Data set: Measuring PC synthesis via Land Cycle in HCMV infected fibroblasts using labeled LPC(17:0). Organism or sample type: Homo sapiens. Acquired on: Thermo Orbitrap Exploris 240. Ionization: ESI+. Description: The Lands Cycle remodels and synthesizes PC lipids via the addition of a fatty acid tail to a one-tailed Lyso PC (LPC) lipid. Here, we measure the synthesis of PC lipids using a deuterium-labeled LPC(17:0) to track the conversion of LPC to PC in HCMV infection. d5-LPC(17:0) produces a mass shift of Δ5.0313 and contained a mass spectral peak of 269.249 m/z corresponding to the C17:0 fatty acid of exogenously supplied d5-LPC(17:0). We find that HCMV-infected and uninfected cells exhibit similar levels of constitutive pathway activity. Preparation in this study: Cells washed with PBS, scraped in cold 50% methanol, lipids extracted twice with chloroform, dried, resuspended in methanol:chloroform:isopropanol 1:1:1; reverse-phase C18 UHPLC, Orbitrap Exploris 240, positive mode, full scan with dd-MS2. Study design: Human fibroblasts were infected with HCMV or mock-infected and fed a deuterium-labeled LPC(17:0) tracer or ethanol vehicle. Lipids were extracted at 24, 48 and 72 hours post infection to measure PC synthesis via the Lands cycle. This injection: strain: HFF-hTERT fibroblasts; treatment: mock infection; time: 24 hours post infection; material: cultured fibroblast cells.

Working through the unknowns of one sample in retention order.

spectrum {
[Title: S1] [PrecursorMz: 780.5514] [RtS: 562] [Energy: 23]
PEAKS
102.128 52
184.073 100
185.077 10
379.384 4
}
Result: Best ion formula, uncertain: C42H80NNaO8P+. Likely class: Glycerophospholipids. Another ion of the same compound would help confirm this. (p = 0.84).
Peak assignments: 102.128: C6H16N+

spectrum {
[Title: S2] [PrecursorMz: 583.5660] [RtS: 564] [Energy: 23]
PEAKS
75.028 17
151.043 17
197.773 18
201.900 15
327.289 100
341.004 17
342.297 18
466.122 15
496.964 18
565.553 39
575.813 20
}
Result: Best ion formula, uncertain: C37H75O4+. Some main peaks are unassigned, so the spectrum may be mixed.

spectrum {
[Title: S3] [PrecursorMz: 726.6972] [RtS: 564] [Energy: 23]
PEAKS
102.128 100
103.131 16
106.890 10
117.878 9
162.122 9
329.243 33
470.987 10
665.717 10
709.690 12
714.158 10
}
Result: Tentatively the lipid Cer 45:0;O4 (C45H91NO5, [M+H]+). This scan alone may not settle the call. (p = 0.59).
Peak assignments: 102.128: C6H16N+

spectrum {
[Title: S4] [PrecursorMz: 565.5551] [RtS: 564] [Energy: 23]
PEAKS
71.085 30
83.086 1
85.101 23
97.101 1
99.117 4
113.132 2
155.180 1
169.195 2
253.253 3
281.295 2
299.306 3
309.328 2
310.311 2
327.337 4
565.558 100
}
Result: Best ion formula, uncertain: C37H73O3+. Another ion of the same compound would help confirm this. (p = 0.72).
Peak assignments: 565.558: precursor; 253.253: C17H33O+; 169.195: C12H25+; 155.180: C11H23+; 113.132: C8H17+; 99.117: C7H15+; 97.101: C7H13+; 85.101: C6H13+; 83.086: C6H11+; 71.085: C5H11+

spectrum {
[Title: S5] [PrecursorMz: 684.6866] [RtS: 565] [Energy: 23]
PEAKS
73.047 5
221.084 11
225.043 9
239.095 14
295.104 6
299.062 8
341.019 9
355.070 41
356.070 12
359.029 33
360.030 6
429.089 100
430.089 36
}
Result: Likely siloxane background ion. (p = 0.95) The spectrum may be mixed.

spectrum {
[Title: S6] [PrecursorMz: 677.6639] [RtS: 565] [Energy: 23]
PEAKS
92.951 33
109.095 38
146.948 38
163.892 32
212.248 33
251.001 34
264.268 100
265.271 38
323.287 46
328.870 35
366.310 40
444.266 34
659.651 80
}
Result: The ion is C44H86NO3+. What was isolated is the M+1 isotope of that ion.

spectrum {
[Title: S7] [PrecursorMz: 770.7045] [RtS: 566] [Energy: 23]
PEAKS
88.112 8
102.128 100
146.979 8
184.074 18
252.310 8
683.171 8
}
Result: No confident formula. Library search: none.

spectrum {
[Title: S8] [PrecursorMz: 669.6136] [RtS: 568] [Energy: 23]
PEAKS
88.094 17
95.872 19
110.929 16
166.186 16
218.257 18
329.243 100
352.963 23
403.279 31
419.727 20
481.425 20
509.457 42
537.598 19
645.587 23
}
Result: Best ion formula, uncertain: C43H82NaO3+. Another ion of the same compound would help confirm this. Some main peaks are unassigned, so the spectrum may be mixed.

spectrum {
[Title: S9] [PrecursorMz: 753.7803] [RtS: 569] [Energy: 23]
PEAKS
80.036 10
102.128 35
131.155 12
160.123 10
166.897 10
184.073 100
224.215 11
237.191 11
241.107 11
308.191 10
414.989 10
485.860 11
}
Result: No confident formula. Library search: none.

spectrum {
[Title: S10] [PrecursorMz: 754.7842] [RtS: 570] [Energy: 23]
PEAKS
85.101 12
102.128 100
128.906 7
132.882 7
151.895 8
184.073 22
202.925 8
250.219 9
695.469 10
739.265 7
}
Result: No confident formula. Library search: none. The spectrum may be mixed.

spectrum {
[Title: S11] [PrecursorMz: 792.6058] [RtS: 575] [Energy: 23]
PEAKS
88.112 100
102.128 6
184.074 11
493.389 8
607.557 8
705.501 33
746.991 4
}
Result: No confident formula. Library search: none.

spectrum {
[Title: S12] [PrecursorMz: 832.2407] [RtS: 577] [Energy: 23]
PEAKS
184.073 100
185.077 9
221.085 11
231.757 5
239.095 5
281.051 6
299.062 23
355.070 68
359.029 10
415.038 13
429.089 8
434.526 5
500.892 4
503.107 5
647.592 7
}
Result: Likely siloxane background ion. (p = 0.95)

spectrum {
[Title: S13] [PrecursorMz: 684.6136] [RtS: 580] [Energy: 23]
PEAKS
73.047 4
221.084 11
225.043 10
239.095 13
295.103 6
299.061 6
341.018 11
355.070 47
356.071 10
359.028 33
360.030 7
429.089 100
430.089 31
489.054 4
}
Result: Likely siloxane background ion. (p = 0.95) The spectrum may be mixed.

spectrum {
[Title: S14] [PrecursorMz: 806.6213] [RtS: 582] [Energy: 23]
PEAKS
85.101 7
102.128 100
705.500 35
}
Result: No confident formula. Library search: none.

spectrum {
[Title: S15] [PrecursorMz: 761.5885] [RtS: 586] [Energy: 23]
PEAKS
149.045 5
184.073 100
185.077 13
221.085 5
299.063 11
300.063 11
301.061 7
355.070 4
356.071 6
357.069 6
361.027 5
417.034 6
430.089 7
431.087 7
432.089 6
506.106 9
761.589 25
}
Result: [M+H]+ of PC 34:1, C42H82NO8P. What was isolated is the M+1 isotope of that ion. (p = 0.90) The spectrum may be mixed.
